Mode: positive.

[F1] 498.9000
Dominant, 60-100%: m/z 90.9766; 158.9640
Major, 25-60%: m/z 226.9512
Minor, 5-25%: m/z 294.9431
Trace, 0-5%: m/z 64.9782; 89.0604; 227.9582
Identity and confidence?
Reads as salt cluster ion (C7H3O10F6Na6+). Elutes at 7.3 min.

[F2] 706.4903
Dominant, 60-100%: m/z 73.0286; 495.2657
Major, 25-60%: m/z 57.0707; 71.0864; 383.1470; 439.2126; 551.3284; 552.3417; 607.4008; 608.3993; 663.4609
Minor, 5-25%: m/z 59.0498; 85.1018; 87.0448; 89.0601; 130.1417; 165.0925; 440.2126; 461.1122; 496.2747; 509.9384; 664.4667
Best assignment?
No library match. No formula scored well. Elutes at 7.3 min.

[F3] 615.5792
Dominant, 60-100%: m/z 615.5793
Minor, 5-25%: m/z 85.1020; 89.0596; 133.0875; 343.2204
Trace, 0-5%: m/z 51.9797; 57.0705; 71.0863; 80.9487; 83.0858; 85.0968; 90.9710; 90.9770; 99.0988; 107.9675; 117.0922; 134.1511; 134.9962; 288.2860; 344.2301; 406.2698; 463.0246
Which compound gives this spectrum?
Composition C38H76N2NaO2+; not identified further. Another ion of the same compound would help confirm this. Elutes at 7.3 min.

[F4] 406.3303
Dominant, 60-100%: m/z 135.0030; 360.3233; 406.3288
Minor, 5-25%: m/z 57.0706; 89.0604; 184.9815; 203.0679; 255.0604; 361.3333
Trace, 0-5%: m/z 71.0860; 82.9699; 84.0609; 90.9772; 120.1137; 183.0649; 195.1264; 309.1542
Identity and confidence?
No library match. No formula scored well. Elutes at 7.3 min.

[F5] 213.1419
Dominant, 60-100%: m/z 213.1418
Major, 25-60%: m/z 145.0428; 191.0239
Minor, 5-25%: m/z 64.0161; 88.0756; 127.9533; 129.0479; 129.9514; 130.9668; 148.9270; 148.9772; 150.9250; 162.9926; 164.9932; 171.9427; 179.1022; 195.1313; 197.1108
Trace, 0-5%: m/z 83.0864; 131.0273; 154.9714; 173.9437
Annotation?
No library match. No formula scored well. Neutral losses: H2O to 195.1313. Elutes at 7.3 min.

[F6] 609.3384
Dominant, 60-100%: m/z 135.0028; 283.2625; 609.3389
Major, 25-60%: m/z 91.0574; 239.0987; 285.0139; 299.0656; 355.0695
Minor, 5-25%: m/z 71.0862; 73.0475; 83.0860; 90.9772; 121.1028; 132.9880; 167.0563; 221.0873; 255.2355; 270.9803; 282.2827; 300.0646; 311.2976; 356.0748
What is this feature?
Composition C34H50NaO8+; not identified further. Another ion of the same compound would help confirm this. Much of the strong signal is not assigned to this ion. Elutes at 7.3 min.

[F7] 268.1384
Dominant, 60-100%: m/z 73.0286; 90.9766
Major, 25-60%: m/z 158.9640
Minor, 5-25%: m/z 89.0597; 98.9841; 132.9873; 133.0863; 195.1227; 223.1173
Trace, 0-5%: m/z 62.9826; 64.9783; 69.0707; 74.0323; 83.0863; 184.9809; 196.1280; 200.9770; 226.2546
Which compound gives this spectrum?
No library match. No formula scored well. Elutes at 7.3 min.

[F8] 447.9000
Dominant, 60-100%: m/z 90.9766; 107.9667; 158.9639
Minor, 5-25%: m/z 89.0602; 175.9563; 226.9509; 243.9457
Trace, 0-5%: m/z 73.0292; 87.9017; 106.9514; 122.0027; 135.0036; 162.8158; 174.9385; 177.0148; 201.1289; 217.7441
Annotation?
Likely inorganic or metal-containing ion. Elutes at 7.3 min.

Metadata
MS platform: Q Exactive
Preparation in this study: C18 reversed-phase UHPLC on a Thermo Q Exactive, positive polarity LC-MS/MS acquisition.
This injection: method: C18 RP-UHPLC, positive mode, Q Exactive; run type: standard
Project: ONR HumanStudy
Repository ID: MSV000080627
